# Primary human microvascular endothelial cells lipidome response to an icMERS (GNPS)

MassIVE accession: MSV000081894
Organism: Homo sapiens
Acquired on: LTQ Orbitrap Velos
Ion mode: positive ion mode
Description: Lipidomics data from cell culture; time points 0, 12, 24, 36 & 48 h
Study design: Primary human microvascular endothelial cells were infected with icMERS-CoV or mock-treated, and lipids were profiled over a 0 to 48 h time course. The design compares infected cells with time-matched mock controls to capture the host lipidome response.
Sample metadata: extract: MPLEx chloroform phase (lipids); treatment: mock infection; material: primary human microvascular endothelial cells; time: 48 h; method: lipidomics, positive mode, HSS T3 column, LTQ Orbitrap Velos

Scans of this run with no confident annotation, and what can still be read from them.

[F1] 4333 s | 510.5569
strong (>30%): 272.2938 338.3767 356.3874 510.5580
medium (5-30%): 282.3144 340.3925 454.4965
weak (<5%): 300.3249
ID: No confident match or formula.

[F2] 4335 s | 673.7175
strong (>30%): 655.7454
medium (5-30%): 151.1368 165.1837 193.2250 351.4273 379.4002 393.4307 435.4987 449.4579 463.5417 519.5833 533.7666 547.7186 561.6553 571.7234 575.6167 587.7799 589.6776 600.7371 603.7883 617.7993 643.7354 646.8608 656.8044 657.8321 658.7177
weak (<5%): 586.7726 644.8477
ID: Likely inorganic or metal-containing ion. (p = 0.65)

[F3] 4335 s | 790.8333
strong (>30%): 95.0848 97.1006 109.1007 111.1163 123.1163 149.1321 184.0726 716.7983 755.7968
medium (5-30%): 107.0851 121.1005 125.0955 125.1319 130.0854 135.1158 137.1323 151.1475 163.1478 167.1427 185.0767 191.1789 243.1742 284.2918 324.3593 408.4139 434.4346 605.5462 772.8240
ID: Low-mass fragments fit 167.1427 C11H19O+, 163.1478 C12H19+, 151.1475 C11H19+, 149.1321 C11H17+, 137.1323 C10H17+, 135.1158 C10H15+, 125.1319 C9H17+, 123.1163 C9H15+, 121.1005 C9H13+, 111.1163 C8H15+, 109.1007 C8H13+, 107.0851 C8H11+, 97.1006 C7H13+, 95.0848 C7H11+.

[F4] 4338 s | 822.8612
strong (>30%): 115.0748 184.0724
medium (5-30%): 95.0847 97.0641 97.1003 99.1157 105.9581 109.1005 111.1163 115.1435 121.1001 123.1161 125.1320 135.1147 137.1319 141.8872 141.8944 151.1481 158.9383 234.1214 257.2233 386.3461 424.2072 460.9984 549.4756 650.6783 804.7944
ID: Low-mass fragments fit 151.1481 C11H19+, 137.1319 C10H17+, 125.1320 C9H17+, 123.1161 C9H15+, 121.1001 C9H13+, 111.1163 C8H15+, 109.1005 C8H13+, 99.1157 C7H15+, 97.1003 C7H13+, 95.0847 C7H11+.

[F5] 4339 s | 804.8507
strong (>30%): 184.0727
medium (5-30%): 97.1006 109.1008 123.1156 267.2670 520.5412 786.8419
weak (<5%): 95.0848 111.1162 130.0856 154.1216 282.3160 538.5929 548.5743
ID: Low-mass fragments fit 123.1156 C9H15+, 109.1008 C8H13+, 97.1006 C7H13+.

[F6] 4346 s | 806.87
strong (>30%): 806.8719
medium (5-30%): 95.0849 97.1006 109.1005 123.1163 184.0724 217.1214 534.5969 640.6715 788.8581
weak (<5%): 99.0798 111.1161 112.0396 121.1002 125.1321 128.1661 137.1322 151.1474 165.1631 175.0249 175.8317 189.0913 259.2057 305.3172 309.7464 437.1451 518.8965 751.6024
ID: Low-mass fragments fit 165.1631 C12H21+, 151.1474 C11H19+, 137.1322 C10H17+, 125.1321 C9H17+, 123.1163 C9H15+, 121.1002 C9H13+, 112.0396 C5H6NO2+, 111.1161 C8H15+, 109.1005 C8H13+, 97.1006 C7H13+, 95.0849 C7H11+.

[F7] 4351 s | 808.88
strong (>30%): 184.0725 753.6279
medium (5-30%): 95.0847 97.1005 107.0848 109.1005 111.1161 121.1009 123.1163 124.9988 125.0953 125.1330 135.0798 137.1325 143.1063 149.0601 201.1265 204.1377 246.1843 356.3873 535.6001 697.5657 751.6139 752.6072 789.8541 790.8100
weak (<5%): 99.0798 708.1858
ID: Low-mass fragments fit 143.1063 C8H15O2+, 137.1325 C10H17+, 123.1163 C9H15+, 121.1009 C9H13+, 111.1161 C8H15+, 109.1005 C8H13+, 107.0848 C8H11+, 97.1005 C7H13+, 95.0847 C7H11+.

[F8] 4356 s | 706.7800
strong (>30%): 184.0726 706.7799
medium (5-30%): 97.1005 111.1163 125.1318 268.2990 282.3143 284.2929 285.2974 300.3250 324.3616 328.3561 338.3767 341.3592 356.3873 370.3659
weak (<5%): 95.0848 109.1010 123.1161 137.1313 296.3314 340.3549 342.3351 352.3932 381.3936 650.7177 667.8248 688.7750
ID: Low-mass fragments fit 125.1318 C9H17+, 123.1161 C9H15+, 111.1163 C8H15+, 109.1010 C8H13+, 97.1005 C7H13+, 95.0848 C7H11+.

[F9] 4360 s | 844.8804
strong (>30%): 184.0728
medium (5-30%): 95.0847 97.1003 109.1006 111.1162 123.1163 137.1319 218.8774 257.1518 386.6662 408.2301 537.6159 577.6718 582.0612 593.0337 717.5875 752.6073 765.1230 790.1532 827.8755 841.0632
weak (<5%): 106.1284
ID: Low-mass fragments fit 137.1319 C10H17+, 123.1163 C9H15+, 111.1162 C8H15+, 109.1006 C8H13+, 97.1003 C7H13+, 95.0847 C7H11+.

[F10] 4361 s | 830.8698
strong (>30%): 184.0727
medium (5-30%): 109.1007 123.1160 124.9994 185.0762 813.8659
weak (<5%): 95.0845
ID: Low-mass fragments fit 123.1160 C9H15+, 109.1007 C8H13+.

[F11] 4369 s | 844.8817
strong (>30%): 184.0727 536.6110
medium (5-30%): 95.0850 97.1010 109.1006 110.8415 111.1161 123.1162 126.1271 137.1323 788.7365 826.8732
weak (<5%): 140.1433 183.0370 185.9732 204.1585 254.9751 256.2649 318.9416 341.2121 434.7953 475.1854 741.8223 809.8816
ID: Low-mass fragments fit 137.1323 C10H17+, 126.1271 C8H16N+, 123.1162 C9H15+, 111.1161 C8H15+, 109.1006 C8H13+, 97.1010 C7H13+, 95.0850 C7H11+.

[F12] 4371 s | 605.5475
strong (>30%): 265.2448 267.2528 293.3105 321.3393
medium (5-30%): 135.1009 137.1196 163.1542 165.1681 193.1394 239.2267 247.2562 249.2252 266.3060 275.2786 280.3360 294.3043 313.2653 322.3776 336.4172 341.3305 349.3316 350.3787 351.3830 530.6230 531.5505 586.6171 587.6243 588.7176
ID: Low-mass fragments fit 163.1542 C6H19N4O+, 135.1009 C6H15O3+.

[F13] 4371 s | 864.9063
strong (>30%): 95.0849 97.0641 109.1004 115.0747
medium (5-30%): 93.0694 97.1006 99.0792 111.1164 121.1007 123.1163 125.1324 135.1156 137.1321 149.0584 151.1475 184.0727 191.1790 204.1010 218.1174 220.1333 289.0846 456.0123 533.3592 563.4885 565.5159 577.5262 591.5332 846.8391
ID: Low-mass fragments fit 151.1475 C11H19+, 137.1321 C10H17+, 135.1156 C10H15+, 125.1324 C9H17+, 123.1163 C9H15+, 121.1007 C9H13+, 111.1164 C8H15+, 109.1004 C8H13+, 97.1006 C7H13+, 95.0849 C7H11+, 93.0694 C7H9+.

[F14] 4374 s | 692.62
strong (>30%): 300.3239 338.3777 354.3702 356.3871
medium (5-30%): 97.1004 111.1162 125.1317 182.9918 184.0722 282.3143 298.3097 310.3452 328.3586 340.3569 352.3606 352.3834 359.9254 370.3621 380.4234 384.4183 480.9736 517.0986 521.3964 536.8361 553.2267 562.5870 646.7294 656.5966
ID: Low-mass fragments fit 125.1317 C9H17+, 111.1162 C8H15+, 97.1004 C7H13+.

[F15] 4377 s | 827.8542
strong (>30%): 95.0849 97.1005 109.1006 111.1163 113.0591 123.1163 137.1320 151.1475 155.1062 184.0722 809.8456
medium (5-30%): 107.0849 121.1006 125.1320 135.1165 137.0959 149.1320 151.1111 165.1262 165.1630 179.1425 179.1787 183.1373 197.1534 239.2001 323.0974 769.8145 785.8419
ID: Low-mass fragments fit 165.1630 C12H21+, 155.1062 C9H15O2+, 151.1475 C11H19+, 149.1320 C11H17+, 137.1320 C10H17+, 137.0959 C9H13O+, 135.1165 C10H15+, 125.1320 C9H17+, 123.1163 C9H15+, 121.1006 C9H13+, 111.1163 C8H15+, 109.1006 C8H13+, 107.0849 C8H11+, 97.1005 C7H13+, 95.0849 C7H11+.
